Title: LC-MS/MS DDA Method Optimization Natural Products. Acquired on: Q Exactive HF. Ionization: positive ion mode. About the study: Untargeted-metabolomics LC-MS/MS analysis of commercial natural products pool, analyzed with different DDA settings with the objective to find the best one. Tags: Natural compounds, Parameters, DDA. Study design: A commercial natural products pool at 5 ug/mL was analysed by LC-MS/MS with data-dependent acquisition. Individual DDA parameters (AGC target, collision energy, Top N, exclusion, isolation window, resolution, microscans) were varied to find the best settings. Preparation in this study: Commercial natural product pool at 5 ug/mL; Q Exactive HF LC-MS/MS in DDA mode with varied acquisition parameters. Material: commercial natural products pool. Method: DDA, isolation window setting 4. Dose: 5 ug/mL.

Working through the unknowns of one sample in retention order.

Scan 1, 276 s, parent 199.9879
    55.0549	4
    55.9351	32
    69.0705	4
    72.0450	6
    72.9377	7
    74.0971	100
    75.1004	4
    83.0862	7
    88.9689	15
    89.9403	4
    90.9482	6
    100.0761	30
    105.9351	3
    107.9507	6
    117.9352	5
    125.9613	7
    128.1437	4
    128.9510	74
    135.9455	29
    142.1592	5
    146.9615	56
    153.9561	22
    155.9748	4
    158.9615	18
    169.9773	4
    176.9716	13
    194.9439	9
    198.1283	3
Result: Likely inorganic or metal-containing ion. Estimated probability 0.80.

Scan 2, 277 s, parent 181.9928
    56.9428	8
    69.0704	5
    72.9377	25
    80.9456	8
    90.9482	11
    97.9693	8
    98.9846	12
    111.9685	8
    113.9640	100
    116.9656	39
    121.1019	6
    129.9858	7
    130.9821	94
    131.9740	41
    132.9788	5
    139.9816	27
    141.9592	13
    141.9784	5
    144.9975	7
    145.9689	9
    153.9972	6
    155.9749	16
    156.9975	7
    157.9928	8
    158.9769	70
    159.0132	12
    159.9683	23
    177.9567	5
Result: Likely inorganic or metal-containing ion. Estimated probability 0.80.

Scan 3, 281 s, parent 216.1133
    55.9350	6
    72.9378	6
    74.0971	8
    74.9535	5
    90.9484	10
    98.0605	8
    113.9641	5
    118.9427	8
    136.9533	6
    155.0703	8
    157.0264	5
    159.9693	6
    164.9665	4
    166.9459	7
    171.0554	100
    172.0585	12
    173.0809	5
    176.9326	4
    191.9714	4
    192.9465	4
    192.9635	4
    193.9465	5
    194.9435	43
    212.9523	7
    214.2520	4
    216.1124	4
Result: C12H14N3O+; most likely C12H13N3O as [M+H]+. No structure assigned. A better scan would help confirm this. Estimated probability 0.88.
Peak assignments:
- 98.0605 C5H8NO+ loss of C7H6N2
- 171.0554 C10H7N2O+ loss of C2H7N
- 216.1124 C12H14N3O+ precursor
